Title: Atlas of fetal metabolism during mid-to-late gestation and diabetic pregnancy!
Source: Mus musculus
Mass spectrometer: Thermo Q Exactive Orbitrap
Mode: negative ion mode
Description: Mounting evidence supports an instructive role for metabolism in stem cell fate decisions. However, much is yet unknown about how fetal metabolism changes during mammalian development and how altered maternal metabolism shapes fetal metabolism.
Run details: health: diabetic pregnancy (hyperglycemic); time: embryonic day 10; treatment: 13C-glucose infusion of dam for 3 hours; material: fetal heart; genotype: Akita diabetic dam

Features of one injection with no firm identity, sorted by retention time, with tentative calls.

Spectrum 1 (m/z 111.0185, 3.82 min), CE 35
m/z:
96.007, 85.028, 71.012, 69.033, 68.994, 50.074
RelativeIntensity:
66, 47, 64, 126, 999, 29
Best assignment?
Likely inorganic or metal-containing ion. This scan alone may not settle the call. Confidence 0.78.

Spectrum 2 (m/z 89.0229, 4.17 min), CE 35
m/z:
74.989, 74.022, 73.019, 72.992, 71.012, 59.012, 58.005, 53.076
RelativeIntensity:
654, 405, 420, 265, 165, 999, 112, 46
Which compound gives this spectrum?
Losses from the precursor: H2O to 71.012, CH2O to 59.012. Formula: undetermined. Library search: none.

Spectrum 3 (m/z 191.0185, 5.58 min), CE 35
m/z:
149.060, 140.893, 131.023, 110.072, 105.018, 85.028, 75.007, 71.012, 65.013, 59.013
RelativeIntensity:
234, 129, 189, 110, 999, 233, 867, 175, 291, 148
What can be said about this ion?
Tentative composition C6H7O7-. This scan alone may not settle the call. Some main peaks are unassigned, so the spectrum may be mixed.

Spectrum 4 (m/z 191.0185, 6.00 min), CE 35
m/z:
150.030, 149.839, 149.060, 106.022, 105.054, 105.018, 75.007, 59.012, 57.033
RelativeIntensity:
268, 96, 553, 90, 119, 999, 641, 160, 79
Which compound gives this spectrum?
Tentative composition C6H7O7-. This scan alone may not settle the call. Some main peaks are unassigned, so the spectrum may be mixed.

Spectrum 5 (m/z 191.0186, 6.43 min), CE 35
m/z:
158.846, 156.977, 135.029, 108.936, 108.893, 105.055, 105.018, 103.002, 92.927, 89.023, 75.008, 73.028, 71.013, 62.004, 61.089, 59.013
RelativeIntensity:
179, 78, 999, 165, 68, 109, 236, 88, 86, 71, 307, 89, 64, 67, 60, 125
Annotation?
Tentative composition C6H7O7-. This scan alone may not settle the call.

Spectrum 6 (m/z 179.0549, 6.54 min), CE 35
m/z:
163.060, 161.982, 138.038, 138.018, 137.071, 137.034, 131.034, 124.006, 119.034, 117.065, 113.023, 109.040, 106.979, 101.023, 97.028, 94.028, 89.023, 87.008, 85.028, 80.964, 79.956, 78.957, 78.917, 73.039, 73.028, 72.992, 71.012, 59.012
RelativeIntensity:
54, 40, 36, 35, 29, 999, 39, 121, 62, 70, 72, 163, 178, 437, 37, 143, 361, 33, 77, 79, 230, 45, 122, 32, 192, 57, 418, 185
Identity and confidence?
Tentative composition C6H11O6-. Some main peaks are unassigned, so the spectrum may be mixed.

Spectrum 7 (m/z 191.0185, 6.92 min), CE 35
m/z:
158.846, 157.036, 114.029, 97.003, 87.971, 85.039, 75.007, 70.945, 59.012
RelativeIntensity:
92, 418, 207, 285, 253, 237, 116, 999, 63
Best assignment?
The ion is C6H7O7-. This scan alone may not settle the call. Some main peaks are unassigned, so the spectrum may be mixed.

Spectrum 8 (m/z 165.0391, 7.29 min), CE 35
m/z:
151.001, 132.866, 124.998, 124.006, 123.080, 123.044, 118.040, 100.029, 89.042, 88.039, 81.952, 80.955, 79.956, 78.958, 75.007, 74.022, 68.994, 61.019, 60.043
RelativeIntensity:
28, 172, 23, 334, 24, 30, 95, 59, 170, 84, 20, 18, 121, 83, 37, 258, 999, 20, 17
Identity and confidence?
Tentative composition C5H9O6-. Another ion of the same compound would help confirm this. Some main peaks are unassigned, so the spectrum may be mixed.

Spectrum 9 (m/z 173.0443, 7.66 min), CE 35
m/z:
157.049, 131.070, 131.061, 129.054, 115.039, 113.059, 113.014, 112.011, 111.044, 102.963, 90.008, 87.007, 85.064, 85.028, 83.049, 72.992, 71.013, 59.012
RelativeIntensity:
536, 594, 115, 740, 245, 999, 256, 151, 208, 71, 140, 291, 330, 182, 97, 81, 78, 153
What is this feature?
Tentative composition C7H9O5-. This spectrum alone may not be enough to confirm it.

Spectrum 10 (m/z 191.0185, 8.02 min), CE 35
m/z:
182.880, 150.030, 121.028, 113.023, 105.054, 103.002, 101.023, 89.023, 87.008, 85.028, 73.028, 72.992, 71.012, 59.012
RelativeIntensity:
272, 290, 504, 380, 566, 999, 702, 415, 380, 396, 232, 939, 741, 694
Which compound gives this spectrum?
Tentative composition C6H7O7-. Some main peaks are unassigned, so the spectrum may be mixed.

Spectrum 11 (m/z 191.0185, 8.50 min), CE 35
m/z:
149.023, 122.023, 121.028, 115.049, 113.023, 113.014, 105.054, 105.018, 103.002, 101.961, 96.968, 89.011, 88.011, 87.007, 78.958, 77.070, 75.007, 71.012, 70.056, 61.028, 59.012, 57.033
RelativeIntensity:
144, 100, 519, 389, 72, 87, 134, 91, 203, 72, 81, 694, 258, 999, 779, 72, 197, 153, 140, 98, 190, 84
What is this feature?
C6H7O7-; most likely C6H8O7 as [M-H]-. No structure assigned. Some main peaks are unassigned, so the spectrum may be mixed.

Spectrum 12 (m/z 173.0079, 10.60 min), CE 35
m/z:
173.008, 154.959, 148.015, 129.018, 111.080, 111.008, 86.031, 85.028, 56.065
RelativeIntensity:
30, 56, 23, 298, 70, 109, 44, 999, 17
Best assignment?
The ion is C6H5O6-. This scan alone may not settle the call.
